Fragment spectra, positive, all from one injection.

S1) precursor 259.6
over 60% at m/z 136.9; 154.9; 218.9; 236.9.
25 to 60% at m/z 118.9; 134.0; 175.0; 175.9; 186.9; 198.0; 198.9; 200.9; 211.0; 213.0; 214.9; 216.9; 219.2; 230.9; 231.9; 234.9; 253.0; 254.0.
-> Likely inorganic or metal-containing ion. (p = 0.65). RT 6.2 min.

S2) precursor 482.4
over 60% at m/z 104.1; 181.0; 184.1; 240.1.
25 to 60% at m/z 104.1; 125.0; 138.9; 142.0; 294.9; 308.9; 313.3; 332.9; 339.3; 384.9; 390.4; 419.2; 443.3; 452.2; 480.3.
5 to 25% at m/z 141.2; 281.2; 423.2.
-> Best ion formula, uncertain: C24H53NO6P+. Another ion of the same compound would help confirm this. RT 6.5 min.

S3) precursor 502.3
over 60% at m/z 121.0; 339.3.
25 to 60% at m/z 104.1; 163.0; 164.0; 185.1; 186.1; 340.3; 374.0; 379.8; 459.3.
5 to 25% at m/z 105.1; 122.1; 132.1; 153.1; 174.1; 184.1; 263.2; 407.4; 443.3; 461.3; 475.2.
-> The ion is C23H46NNaO7P+. Another ion of the same compound would help confirm this. RT 6.3 min.

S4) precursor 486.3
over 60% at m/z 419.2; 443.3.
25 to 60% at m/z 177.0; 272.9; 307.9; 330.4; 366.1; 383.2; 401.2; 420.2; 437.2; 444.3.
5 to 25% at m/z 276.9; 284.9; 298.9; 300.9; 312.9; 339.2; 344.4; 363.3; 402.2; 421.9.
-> Best ion formula, uncertain: C23H46NNaO6P+. Another ion of the same compound would help confirm this. RT 6.5 min.

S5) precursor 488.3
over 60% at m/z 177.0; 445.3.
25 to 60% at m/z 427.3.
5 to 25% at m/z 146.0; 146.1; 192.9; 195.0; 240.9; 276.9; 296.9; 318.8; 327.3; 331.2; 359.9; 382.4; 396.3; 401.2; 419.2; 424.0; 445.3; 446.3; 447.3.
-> Best ion formula, uncertain: C23H48NNaO6P+. Another ion of the same compound would help confirm this. RT 7.0 min.

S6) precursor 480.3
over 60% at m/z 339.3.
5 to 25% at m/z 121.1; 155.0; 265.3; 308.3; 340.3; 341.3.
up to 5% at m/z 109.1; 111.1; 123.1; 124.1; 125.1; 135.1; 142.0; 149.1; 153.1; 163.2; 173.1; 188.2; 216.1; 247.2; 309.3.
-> Tentatively the lipid LPE 18:1 (C23H46NO7P, [M+H]+). RT 6.3 min.

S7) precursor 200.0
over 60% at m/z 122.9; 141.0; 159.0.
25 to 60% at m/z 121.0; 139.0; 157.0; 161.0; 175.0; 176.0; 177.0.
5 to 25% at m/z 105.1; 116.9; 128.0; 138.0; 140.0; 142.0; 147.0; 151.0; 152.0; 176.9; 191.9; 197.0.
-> Likely inorganic or metal-containing ion. (p = 0.80). RT 6.5 min.

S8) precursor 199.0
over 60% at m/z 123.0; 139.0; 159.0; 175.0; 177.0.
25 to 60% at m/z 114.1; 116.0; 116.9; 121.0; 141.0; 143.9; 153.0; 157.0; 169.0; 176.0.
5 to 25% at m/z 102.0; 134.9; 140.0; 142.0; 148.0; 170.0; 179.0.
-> Likely inorganic or metal-containing ion. (p = 0.65). RT 6.4 min.

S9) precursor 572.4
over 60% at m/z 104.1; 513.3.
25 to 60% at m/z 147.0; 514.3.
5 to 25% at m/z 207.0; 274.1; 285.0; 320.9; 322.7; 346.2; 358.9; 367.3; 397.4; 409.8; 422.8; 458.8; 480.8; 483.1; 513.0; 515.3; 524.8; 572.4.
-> Best ion formula, uncertain: C28H56NNaO7P+. Another ion of the same compound would help confirm this. RT 7.0 min.

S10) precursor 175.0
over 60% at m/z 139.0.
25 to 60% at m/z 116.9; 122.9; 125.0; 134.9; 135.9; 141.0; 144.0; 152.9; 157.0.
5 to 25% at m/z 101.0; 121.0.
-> Likely inorganic or metal-containing ion. (p = 0.65). RT 6.6 min.

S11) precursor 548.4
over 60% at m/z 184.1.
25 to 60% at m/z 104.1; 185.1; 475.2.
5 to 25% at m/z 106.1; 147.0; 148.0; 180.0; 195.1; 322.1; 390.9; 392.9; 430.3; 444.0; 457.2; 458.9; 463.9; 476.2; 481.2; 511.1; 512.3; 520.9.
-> The ion is C28H55NO7P+. This scan alone may not settle the call. RT 6.6 min.

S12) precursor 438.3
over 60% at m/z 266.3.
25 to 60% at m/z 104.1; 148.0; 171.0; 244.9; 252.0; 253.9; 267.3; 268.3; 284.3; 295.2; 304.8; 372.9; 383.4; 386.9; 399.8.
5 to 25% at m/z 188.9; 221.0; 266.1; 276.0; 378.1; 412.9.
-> Best ion formula, uncertain: C21H45NO6P+. This scan alone may not settle the call. RT 6.4 min.

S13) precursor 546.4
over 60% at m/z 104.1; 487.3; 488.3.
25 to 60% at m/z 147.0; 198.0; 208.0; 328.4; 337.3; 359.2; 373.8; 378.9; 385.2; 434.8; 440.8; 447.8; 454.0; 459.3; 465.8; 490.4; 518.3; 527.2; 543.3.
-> Best ion formula, uncertain: C26H54NNaO7P+. This scan alone may not settle the call. RT 6.9 min.

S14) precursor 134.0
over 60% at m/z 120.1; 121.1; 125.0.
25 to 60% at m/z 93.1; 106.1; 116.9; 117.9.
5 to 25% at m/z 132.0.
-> Likely inorganic or metal-containing ion. This scan alone may not settle the call. (p = 0.71). RT 6.7 min.

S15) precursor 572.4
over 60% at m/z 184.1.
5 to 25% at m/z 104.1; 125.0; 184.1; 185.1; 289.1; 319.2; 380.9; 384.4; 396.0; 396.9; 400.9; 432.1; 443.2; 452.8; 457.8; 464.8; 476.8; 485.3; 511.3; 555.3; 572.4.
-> Best ion formula, uncertain: C30H55NO7P+. (p = 0.81). RT 6.5 min.

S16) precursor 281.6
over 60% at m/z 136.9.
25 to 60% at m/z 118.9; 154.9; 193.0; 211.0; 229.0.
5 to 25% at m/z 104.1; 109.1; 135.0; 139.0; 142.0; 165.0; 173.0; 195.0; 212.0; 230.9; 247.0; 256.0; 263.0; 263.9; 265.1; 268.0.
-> Likely inorganic or metal-containing ion. (p = 0.65). RT 6.3 min.

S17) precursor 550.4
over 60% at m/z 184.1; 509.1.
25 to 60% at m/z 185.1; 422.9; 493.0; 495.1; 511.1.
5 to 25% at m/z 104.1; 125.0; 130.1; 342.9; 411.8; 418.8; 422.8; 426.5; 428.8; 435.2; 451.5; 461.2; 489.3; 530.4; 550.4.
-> Best ion formula, uncertain: C28H57NO7P+. RT 7.0 min.

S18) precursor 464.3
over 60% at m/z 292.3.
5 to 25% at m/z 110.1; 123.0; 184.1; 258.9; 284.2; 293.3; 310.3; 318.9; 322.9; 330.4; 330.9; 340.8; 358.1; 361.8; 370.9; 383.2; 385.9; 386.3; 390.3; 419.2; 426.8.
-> Best ion formula, uncertain: C23H47NO6P+. This scan alone may not settle the call. RT 6.5 min.

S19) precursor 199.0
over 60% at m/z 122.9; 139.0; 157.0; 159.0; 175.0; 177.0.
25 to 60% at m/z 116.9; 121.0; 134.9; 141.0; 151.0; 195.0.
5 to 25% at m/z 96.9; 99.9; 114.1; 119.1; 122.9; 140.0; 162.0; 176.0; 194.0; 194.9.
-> Likely inorganic or metal-containing ion. (p = 0.80). RT 7.0 min.

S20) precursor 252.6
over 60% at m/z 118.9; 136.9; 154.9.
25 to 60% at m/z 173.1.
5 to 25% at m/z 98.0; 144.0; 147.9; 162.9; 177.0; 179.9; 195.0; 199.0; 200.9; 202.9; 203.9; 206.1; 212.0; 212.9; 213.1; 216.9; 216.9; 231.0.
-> Likely inorganic or metal-containing ion. (p = 0.65). RT 6.9 min.

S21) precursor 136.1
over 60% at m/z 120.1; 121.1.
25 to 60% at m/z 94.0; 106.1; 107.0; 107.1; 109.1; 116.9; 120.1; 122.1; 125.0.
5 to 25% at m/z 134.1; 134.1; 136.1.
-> Best ion formula, uncertain: C9H14N+. RT 6.5 min.

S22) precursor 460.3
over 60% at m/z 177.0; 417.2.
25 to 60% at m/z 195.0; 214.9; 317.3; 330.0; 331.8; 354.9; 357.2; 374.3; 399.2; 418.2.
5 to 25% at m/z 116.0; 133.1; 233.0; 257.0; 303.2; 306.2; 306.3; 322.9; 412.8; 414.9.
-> Best ion formula, uncertain: C21H44NNaO6P+. Another ion of the same compound would help confirm this. RT 6.4 min.

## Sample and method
Source: Homo sapiens
Mass spectrometer: maXis
Material: sputum
Extract: ethyl acetate then methanol
Clinical group: cystic fibrosis
Method: maXis qTOF, positive mode
Data set: 4y longitudinal
